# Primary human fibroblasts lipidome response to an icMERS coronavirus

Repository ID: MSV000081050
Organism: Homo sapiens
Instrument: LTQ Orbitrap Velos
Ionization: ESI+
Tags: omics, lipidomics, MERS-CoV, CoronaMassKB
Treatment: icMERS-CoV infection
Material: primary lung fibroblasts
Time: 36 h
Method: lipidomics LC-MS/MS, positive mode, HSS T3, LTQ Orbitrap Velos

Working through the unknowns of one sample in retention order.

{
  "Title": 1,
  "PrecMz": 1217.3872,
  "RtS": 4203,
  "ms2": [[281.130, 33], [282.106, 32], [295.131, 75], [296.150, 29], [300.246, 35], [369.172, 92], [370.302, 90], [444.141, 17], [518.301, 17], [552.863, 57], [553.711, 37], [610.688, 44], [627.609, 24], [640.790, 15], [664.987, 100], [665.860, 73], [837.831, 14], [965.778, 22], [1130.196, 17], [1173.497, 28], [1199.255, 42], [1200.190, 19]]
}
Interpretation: Reads as siloxane background ion. This scan alone may not settle the call. (p = 0.93)

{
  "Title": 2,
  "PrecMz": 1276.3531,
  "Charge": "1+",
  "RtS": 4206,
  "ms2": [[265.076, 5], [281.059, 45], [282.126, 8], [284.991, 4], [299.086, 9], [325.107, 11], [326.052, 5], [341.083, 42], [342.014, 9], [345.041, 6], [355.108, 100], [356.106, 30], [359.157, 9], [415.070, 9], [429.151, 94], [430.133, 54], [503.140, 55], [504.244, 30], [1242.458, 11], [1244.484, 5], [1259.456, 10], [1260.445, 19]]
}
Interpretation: Reads as siloxane background ion. This scan alone may not settle the call. (p = 0.93)

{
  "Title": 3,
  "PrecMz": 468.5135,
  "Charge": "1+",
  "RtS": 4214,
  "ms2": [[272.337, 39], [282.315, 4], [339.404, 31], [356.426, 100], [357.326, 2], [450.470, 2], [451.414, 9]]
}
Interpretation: Composition C31H66NO+; not identified further. This scan alone may not settle the call.

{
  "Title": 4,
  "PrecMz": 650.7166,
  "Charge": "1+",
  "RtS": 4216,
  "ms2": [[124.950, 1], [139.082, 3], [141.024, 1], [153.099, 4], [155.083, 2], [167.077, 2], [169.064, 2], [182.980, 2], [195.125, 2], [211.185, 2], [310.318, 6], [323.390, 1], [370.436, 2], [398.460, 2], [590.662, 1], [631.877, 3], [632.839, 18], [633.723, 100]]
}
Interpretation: Reads as inorganic or metal-containing ion. This scan alone may not settle the call. (p = 0.75)

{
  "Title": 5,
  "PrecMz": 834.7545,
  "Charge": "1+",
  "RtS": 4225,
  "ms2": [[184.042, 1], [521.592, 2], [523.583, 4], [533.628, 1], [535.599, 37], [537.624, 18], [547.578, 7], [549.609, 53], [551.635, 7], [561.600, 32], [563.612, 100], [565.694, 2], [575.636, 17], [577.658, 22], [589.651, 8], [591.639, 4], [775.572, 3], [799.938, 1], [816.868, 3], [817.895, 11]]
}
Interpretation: Best ion formula, uncertain: C52H100NO6+. This scan alone may not settle the call.

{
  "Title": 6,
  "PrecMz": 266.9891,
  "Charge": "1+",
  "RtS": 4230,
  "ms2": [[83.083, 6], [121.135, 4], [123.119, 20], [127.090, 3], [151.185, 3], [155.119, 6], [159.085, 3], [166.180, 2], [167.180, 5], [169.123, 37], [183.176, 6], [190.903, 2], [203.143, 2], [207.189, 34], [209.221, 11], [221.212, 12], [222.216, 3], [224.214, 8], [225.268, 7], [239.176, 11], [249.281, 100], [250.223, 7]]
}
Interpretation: Reads as inorganic or metal-containing ion. This scan alone may not settle the call. (p = 0.78)

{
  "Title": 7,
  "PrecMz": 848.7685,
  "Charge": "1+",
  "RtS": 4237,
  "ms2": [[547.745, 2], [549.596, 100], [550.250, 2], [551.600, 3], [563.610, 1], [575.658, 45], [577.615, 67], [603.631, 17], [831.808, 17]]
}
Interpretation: Best ion formula, uncertain: C53H102NO6+. This scan alone may not settle the call. (p = 0.84).
Annotated peaks: 549.596: C38H77O+

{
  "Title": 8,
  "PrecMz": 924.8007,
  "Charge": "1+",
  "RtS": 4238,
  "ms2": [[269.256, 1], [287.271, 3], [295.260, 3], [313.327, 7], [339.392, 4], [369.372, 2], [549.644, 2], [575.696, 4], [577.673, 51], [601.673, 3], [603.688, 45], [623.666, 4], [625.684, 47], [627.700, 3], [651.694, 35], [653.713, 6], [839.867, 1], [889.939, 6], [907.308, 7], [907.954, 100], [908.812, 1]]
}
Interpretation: Best ion formula, uncertain: C59H106NO6+. This scan alone may not settle the call.

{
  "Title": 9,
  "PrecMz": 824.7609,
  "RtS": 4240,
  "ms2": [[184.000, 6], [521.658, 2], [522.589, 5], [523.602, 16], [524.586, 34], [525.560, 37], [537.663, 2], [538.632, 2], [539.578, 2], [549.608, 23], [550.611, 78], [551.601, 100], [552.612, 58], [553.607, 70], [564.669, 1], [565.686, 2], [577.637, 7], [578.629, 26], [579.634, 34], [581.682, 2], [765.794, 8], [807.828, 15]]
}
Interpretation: Best ion formula, uncertain: C51H100NO6+. The selected precursor is its M+2 isotope peak.

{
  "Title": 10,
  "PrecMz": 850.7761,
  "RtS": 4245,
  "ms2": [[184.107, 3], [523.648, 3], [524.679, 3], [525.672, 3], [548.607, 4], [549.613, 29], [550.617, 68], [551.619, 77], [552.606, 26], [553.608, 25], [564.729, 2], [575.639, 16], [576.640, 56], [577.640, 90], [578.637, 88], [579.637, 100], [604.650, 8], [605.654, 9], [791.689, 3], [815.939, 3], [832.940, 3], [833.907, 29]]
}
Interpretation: Best ion formula, uncertain: C53H102NO6+. The selected precursor is its M+2 isotope peak.

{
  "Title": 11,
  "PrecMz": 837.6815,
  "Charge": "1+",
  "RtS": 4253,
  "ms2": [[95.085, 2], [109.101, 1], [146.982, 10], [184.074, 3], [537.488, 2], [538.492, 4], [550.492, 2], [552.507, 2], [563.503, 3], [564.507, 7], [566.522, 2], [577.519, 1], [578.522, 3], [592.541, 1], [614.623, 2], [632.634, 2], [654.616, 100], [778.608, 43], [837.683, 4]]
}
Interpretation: Likely the lipid SM 42:1;O2 (C47H95N2O6P, [M+Na]+). (p = 0.81).
Annotated peaks: 146.982: C2H5NaO4P+ | 778.608: C44H86NNaO6P+ (loss of C3H9N) | 837.683: precursor

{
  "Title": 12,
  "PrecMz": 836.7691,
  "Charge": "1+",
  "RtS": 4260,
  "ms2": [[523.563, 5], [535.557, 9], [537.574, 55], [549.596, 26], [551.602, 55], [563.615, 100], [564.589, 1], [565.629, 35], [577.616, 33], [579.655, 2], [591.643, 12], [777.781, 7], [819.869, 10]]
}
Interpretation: Best ion formula, uncertain: C52H102NO6+. (p = 0.65).
Annotated peaks: 549.596: C38H77O+ | 565.629: C39H81O+ | 591.643: C41H83O+

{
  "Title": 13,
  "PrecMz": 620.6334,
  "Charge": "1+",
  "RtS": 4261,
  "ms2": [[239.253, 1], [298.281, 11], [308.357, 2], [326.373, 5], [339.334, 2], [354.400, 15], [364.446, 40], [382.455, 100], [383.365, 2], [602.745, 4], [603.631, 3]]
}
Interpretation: Composition C41H82NO2+; not identified further. This scan alone may not settle the call.

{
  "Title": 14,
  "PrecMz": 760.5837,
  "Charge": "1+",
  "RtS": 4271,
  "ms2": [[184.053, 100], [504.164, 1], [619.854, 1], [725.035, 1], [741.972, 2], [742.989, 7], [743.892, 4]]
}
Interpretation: Likely the lipid PC 34:1 (C42H82NO8P, [M+H]+). This scan alone may not settle the call. (p = 0.71)

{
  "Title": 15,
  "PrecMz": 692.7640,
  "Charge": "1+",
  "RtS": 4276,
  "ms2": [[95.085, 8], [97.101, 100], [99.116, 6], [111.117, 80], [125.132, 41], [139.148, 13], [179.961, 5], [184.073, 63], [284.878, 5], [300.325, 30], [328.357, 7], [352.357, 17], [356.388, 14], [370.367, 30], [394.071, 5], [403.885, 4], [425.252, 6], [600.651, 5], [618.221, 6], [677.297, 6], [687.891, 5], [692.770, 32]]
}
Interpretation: Fragments with one fitting formula: 139.148 C10H19+, 125.132 C9H17+, 111.117 C8H15+, 97.101 C7H13+, 95.085 C7H11+. No formula scored well. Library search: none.

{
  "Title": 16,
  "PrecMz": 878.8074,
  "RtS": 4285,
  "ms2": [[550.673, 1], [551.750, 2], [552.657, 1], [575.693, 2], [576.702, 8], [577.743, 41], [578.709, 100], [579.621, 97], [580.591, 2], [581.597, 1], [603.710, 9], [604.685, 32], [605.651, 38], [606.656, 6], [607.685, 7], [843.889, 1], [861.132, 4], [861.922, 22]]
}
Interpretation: Composition C55H106NO6+; not identified further. The selected precursor is its M+2 isotope peak.

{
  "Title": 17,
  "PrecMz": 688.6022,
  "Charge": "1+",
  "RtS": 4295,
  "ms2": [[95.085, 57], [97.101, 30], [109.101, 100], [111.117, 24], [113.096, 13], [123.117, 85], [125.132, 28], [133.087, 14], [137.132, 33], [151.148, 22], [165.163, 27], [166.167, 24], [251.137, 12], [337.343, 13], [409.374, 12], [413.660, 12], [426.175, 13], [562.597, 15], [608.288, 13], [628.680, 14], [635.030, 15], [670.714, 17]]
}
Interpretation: Best ion formula, uncertain: C47H78NO2+. (p = 0.51).
Annotated peaks: 95.085: C7H11+ | 97.101: C7H13+ | 109.101: C8H13+ | 111.117: C8H15+ | 113.096: C7H13O+ | 123.117: C9H15+ | 125.132: C9H17+ | 137.132: C10H17+ | 151.148: C11H19+

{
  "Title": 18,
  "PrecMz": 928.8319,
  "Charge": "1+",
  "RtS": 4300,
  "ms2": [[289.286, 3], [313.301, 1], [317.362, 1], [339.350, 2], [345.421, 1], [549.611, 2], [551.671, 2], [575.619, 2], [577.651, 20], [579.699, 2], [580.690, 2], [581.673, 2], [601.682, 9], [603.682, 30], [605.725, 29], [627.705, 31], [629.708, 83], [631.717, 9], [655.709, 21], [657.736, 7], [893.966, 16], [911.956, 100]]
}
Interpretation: Best ion formula, uncertain: C59H110NO6+. This scan alone may not settle the call.

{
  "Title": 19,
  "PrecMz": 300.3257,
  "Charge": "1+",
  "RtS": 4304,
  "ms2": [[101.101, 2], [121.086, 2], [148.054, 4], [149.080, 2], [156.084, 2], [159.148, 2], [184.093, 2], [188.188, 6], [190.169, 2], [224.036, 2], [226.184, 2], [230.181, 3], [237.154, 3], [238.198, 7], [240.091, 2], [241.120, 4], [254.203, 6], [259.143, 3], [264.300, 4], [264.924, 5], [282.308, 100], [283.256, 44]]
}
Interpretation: Best ion formula, uncertain: C19H42NO+. This scan alone may not settle the call. Some main peaks are unassigned, so the spectrum may be mixed.

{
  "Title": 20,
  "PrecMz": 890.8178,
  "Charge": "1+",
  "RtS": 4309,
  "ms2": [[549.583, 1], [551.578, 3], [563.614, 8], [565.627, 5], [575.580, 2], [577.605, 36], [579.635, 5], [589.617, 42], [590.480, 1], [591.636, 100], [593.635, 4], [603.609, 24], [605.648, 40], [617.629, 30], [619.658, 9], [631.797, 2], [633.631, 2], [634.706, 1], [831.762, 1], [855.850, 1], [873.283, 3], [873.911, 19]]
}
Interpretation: Best ion formula, uncertain: C56H108NO6+. This scan alone may not settle the call.

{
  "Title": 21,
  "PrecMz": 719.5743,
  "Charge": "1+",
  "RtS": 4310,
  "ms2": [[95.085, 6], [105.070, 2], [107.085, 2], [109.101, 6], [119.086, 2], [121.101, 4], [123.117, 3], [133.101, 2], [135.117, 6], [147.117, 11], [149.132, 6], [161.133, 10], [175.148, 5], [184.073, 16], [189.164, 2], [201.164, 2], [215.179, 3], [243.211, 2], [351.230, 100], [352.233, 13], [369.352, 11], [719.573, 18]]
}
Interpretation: Likely the lipid CE 22:6 (C49H76O2, [M+Na]+). (p = 0.74).
Annotated peaks: 95.085: C7H11+ | 109.101: C8H13+ | 135.117: C10H15+ | 147.117: C11H15+ | 149.132: C11H17+ | 161.133: C12H17+ | 175.148: C13H19+ | 351.230: C22H32NaO2+ | 369.352: C27H45+ | 719.573: precursor

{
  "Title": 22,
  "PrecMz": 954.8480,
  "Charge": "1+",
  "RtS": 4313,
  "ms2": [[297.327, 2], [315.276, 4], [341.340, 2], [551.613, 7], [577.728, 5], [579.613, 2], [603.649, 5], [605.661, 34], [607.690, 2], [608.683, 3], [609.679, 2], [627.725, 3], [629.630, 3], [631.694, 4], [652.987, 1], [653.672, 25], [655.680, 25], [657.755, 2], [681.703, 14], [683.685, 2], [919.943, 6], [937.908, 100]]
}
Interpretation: Best ion formula, uncertain: C61H112NO6+. Some main peaks are unassigned, so the spectrum may be mixed.
